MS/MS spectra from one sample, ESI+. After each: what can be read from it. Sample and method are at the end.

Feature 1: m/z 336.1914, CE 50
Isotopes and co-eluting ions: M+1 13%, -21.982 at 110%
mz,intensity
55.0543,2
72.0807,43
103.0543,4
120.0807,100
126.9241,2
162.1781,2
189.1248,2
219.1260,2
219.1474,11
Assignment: C17H26N3O4+; most likely C17H25N3O4 as [M+H]+. No structure assigned. Estimated probability 1.00. tR 2.6 min.
Chance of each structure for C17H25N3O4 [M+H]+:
- 0.30 Phe-Val-Ala, CC(NC(=O)C(NC(=O)C(N)Cc1ccccc1)C(C)C)C(=O)O
- 0.09 Val-Phe-Ala, CC(NC(=O)C(Cc1ccccc1)NC(=O)C(N)C(C)C)C(=O)O
- 0.04 Val-Ala-Phe, CC(NC(=O)C(N)C(C)C)C(=O)NC(Cc1ccccc1)C(=O)O
- 0.57 none of these
Peak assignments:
- 72.0807: C4H10N+
- 103.0543: C8H7+
- 120.0807: C8H10N+

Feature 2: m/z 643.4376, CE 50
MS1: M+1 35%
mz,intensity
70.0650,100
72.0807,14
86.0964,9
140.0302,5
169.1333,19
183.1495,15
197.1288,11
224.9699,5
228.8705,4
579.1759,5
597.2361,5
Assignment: Tentative composition C31H59N6O8+. Estimated probability 0.57. tR 2.6 min.
Peak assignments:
- 70.0650: C4H8N+
- 72.0807: C4H10N+
- 86.0964: C5H12N+
- 169.1333: C9H17N2O+
- 183.1495: C10H19N2O+
- 197.1288: C10H17N2O2+

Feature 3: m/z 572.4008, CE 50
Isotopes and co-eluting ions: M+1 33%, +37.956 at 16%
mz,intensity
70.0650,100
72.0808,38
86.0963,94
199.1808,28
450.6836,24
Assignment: Low-mass fragments fit 86.0963 C5H12N+, 72.0808 C4H10N+, 70.0650 C4H8N+. Often a marker: 86.0963 (leucine or isoleucine immonium), 70.0650 (proline immonium); isomers are possible. No formula scored well. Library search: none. tR 2.6 min.

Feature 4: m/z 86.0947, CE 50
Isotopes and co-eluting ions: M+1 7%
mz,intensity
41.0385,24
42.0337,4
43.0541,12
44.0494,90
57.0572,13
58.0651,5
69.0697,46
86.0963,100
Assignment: C5H12N+; most likely C5H11N as [M+H]+. No structure assigned. Estimated probability 0.83. tR 2.6 min.
Chance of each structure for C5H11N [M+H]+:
- 0.11 Piperidine, C1CCNCC1
- 0.89 none of these
Peak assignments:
- 41.0385: C3H5+ (C2H7N lost)
- 43.0541: C3H7+ (C2H5N lost)
- 44.0494: C2H6N+ (C3H6 lost)
- 58.0651: C3H8N+ (C2H4 lost)
- 69.0697: C5H9+ (NH3 lost)
- 86.0963: C5H12N+ (precursor)

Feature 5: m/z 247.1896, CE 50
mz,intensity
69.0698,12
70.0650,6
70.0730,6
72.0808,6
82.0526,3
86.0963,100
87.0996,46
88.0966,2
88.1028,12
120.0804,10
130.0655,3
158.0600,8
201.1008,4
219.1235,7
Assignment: Low-mass fragments fit 120.0804 C8H10N+, 86.0963 C5H12N+, 72.0808 C4H10N+, 70.0650 C4H8N+, 69.0698 C5H9+. Often a marker: 86.0963 (leucine or isoleucine immonium); isomers are possible. No formula scored well. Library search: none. The spectrum may be mixed. tR 2.6 min.

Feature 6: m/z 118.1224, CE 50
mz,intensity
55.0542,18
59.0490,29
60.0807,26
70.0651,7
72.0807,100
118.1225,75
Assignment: Losses from the precursor: C2H6O to 72.0807. Low-mass fragments fit 72.0807 C4H10N+, 60.0807 C3H10N+, 59.0490 C3H7O+. No formula scored well. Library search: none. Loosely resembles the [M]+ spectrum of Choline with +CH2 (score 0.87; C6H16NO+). The spectrum may be mixed. tR 2.6 min.

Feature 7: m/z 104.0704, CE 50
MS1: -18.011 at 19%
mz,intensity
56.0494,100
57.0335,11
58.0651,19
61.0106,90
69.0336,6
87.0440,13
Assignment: C4H10NO2+; most likely C4H9NO2 as [M+H]+. No structure assigned. Estimated probability 0.86. tR 2.6 min.
Chance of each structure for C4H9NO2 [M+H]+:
- 0.11 (3-aminooxetan-3-yl)methanol, NC1(CO)COC1
- 0.89 none of these
Peak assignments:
- 56.0494: C3H6N+ (CH4O2 lost)
- 57.0335: C3H5O+ (CH5NO lost)
- 58.0651: C3H8N+ (CH2O2 lost)
- 69.0336: C4H5O+ (H2O + NH3 lost)
- 87.0440: C4H7O2+ (NH3 lost)

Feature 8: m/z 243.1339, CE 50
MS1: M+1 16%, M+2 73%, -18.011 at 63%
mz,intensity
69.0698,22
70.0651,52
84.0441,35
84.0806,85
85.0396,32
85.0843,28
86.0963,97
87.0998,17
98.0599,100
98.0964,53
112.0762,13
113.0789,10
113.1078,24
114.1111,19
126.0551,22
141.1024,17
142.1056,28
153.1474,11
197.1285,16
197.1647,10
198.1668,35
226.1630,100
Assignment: C11H19N2O4+; most likely C11H18N2O4 as [M+H]+. No structure assigned. Estimated probability 0.75. tR 2.6 min.
Peak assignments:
- 69.0698: C5H9+ (C6H10N2O4 lost)
- 70.0651: C4H8N+ (C7H11NO4 lost)
- 84.0441: C4H6NO+ (C7H13NO3 lost)
- 84.0806: C5H10N+ (C6H9NO4 lost)
- 85.0396: C3H5N2O+ (C8H14O3 lost)
- 86.0963: C5H12N+ (C6H7NO4 lost)
- 98.0599: C5H8NO+ (C6H11NO3 lost)
- 98.0964: C6H12N+ (C5H7NO4 lost)
- 112.0762: C6H10NO+ (C5H9NO3 lost)
- 113.1078: C6H13N2+ (C5H6O4 lost)
- 126.0551: C6H8NO2+ (C5H11NO2 lost)
- 141.1024: C7H13N2O+ (C4H6O3 lost)
- 197.1285: C10H17N2O2+ (CH2O2 lost)

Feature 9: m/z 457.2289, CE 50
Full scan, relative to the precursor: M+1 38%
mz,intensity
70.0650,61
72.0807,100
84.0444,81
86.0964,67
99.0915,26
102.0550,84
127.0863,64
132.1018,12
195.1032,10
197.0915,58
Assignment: Ranked ion formulas (unconfirmed): C20H33N4O8+, score 0.74. Top candidate: [M+H]+ of C20H32N4O8. Under C20H33N4O8+: assigned ions: 197.0915 C9H13N2O3+, 132.1018 C6H14NO2+, 127.0863 C6H11N2O+, 102.0550 C4H8NO2+, 99.0915 C5H11N2+, 86.0964 C5H12N+, 84.0444 C4H6NO+, 72.0807 C4H10N+, 70.0650 C4H8N+. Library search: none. tR 2.6 min.

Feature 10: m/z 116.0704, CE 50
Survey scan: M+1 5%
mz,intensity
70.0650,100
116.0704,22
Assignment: C5H10NO2+; most likely C5H9NO2 as [M+H]+. No structure assigned. This scan alone may not settle the call. Estimated probability 0.78. tR 2.6 min.
Chance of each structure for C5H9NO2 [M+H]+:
- 0.33 Proline, O=C(O)C1CCCN1
- 0.67 none of these
Peak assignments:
- 70.0650: C4H8N+ (CH2O2 lost)
- 116.0704: C5H10NO2+ (precursor)

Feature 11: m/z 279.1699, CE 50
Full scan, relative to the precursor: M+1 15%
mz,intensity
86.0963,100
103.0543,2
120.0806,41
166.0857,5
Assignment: [M+H]+ of C15H22N2O3; a weak lead is H-Leu-Phe-OH, CC(C)CC(N)C(=O)NC(Cc1ccccc1)C(=O)O or something close to it. Estimated probability 0.53. tR 2.6 min.
Chance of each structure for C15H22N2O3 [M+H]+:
- 0.53 H-Leu-Phe-OH, CC(C)CC(N)C(=O)NC(Cc1ccccc1)C(=O)O
- 0.06 H-Ile-Phe, CCC(C)C(N)C(=O)NC(Cc1ccccc1)C(=O)O
- 0.41 none of these
Peak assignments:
- 86.0963: C5H12N+ (C10H11NO3 lost)
- 120.0806: C8H10N+ (C7H13NO3 lost)
- 166.0857: C9H12NO2+ (C6H11NO lost)

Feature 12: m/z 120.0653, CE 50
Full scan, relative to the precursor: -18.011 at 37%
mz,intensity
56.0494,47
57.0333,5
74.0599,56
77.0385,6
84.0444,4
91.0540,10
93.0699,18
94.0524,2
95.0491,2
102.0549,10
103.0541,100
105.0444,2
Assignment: Ion formula C4H10NO3+; adduct and structure open. tR 2.6 min.

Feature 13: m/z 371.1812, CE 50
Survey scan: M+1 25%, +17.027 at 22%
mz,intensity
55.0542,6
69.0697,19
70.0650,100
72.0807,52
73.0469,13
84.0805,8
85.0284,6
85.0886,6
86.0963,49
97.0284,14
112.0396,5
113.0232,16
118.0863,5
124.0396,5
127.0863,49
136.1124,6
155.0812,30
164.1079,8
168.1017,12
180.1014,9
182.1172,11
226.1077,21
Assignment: Tentative composition C17H27N2O7+. Estimated probability 0.57. tR 2.6 min.
Peak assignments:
- 55.0542: C4H7+
- 69.0697: C5H9+
- 70.0650: C4H8N+
- 72.0807: C4H10N+
- 84.0805: C5H10N+
- 85.0284: C4H5O2+
- 86.0963: C5H12N+
- 97.0284: C5H5O2+
- 112.0396: C5H6NO2+
- 113.0232: C5H5O3+
- 118.0863: C5H12NO2+
- 124.0396: C6H6NO2+
- 127.0863: C6H11N2O+
- 136.1124: C9H14N+
- 155.0812: C7H11N2O2+
- 168.1017: C9H14NO2+
- 180.1014: C10H14NO2+ (C7H13NO5 lost)
- 182.1172: C10H16NO2+ (C7H11NO5 lost)
- 226.1077: C11H16NO4+ (C6H11NO3 lost)

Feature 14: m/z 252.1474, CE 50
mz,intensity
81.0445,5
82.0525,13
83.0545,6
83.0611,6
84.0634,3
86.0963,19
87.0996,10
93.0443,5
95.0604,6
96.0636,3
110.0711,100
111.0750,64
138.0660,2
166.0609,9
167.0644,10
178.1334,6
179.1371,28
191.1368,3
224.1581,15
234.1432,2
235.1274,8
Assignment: Low-mass fragments fit 110.0711 C5H8N3+, 95.0604 C5H7N2+, 93.0443 C5H5N2+, 86.0963 C5H12N+. Often a marker: 110.0711 (histidine immonium), 86.0963 (leucine or isoleucine immonium); isomers are possible. No formula scored well. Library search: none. The spectrum may be mixed. tR 2.6 min.

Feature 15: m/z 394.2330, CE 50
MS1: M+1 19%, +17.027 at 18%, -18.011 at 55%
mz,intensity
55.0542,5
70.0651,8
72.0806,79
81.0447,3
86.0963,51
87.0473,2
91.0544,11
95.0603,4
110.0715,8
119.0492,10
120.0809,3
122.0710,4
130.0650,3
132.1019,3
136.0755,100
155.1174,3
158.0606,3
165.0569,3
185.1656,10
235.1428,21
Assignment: [M+H]+ of C20H31N3O5; a weak lead is Tyr-Val-Leu, CC(C)CC(NC(=O)C(NC(=O)C(N)Cc1ccc(O)cc1)C(C)C)C(=O)O or something close to it. Estimated probability 0.52. tR 2.6 min.
Chance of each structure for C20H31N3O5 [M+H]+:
- 0.25 Tyr-Val-Leu, CC(C)CC(NC(=O)C(NC(=O)C(N)Cc1ccc(O)cc1)C(C)C)C(=O)O
- 0.07 Tyr-Val-Ile, CCC(C)C(NC(=O)C(NC(=O)C(N)Cc1ccc(O)cc1)C(C)C)C(=O)O
- 0.68 none of these
Peak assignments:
- 55.0542: C4H7+
- 70.0651: C4H8N+
- 72.0806: C4H10N+
- 86.0963: C5H12N+
- 91.0544: C7H7+
- 95.0603: C5H7N2+
- 110.0715: C5H8N3+
- 119.0492: C8H7O+
- 122.0710: C6H8N3+
- 136.0755: C8H10NO+
- 185.1656: C10H21N2O+

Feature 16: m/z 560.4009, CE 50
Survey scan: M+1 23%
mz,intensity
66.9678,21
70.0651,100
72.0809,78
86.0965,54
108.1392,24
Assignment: Low-mass fragments fit 86.0965 C5H12N+, 72.0809 C4H10N+, 70.0651 C4H8N+. Often a marker: 86.0965 (leucine or isoleucine immonium), 70.0651 (proline immonium); isomers are possible. No formula scored well. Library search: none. tR 2.6 min.

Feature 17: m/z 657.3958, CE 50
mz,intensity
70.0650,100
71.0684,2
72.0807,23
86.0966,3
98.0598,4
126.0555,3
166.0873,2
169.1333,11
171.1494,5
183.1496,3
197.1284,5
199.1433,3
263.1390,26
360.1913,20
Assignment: [M+H]+ of C34H52N6O7; a weak lead is CC(C)C(N)C(=O)NC(C(=O)NC(C(=O)N1CCCC1C(=O)N1CCCC1C(=O)NC(Cc1ccccc1)C(=O)O)C(C)C)C(C)C or something close to it. Class: Polypeptides. Estimated probability 0.66. The spectrum may be mixed. tR 2.6 min.
Chance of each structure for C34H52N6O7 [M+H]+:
- 0.66 CC(C)C(N)C(=O)NC(C(=O)NC(C(=O)N1CCCC1C(=O)N1CCCC1C(=O)NC(Cc1ccccc1)C(=O)O)C(C)C)C(C)C
- 0.34 none of these
Peak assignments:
- 70.0650: C4H8N+
- 72.0807: C4H10N+
- 98.0598: C5H8NO+
- 169.1333: C9H17N2O+
- 171.1494: C9H19N2O+
- 197.1284: C10H17N2O2+
- 263.1390: C14H19N2O3+
- 360.1913: C19H26N3O4+

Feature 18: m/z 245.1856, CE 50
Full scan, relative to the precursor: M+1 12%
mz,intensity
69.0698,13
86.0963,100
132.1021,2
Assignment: [M+H]+ of C12H24N2O3; a weak lead is H-Leu-Ile-OH, CCC(C)C(NC(=O)C(N)CC(C)C)C(=O)O or something close to it. Class: Carboxylic acids and derivatives. Estimated probability 0.52. tR 2.6 min.
Chance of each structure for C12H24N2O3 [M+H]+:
- 0.06 Isoleucylisoleucine, CCC(C)C(N)C(=O)NC(C(=O)O)C(C)CC
- 0.05 Leucylleucine, CC(C)CC(N)C(=O)NC(CC(C)C)C(=O)O
- 0.05 H-Leu-Ile-OH, CCC(C)C(NC(=O)C(N)CC(C)C)C(=O)O
- 0.04 H-Ile-Leu-OH, CCC(C)C(N)C(=O)NC(CC(C)C)C(=O)O
- 0.80 none of these
Peak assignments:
- 69.0698: C5H9+ (C7H16N2O3 lost)
- 86.0963: C5H12N+ (C7H13NO3 lost)

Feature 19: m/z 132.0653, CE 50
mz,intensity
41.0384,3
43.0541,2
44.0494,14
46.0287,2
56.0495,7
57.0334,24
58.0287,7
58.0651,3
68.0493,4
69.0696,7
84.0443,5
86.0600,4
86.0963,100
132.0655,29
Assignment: Ion formula C5H10NO3+; adduct and structure open. Some main peaks are unassigned, so the spectrum may be mixed. The spectrum may be mixed. tR 2.6 min.

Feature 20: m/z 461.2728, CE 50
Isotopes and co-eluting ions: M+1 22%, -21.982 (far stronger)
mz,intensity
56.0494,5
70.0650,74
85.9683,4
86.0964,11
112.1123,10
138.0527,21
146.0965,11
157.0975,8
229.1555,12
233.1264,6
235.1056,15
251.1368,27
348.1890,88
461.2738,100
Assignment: C22H38N4NaO5+; most likely C22H38N4O5 as [M+Na]+. No structure assigned. Estimated probability 0.86. tR 2.6 min.
Chance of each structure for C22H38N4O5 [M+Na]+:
- 0.05 CC(C)CC(N)C(=O)N1CCCC1C(=O)N1CCCC1C(=O)NC(CC(C)C)C(=O)O
- 0.04 CCC(C)C(N)C(=O)N1CCCC1C(=O)N1CCCC1C(=O)NC(C(=O)O)C(C)CC (in silico)
- 0.04 CCC(C)C(N)C(=O)N1CCCC1C(=O)N1CCCC1C(=O)NC(CC(C)C)C(=O)O (in silico)
- 0.87 none of these
Peak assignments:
- 56.0494: C3H6N+
- 70.0650: C4H8N+
- 86.0964: C5H12N+
- 112.1123: C7H14N+
- 138.0527: C5H9NNaO2+
- 146.0965: C10H12N+
- 157.0975: C7H13N2O2+
- 229.1555: C14H22NaO+
- 233.1264: C11H18N2NaO2+
- 235.1056: C10H16N2NaO3+
- 251.1368: C11H20N2NaO3+
- 348.1890: C16H27N3NaO4+ (C6H11NO lost)
- 461.2738: C22H38N4NaO5+ (precursor)

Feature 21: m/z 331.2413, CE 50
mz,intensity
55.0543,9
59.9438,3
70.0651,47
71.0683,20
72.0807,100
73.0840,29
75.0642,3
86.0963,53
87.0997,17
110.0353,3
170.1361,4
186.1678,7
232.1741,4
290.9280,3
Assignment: Low-mass fragments fit 86.0963 C5H12N+, 72.0807 C4H10N+, 70.0651 C4H8N+, 55.0543 C4H7+. Often a marker: 86.0963 (leucine or isoleucine immonium), 70.0651 (proline immonium); isomers are possible. No formula scored well. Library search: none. tR 2.6 min.

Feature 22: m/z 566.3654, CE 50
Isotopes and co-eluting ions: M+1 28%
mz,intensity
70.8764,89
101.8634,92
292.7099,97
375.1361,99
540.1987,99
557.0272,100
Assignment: Tentative composition C27H48N7O6+. Some main peaks are unassigned, so the spectrum may be mixed. tR 2.6 min.

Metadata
MS platform: Thermo Orbitrap Exploris 240
Run type: pooled QC
Run details: material: Bacterial cells
Title: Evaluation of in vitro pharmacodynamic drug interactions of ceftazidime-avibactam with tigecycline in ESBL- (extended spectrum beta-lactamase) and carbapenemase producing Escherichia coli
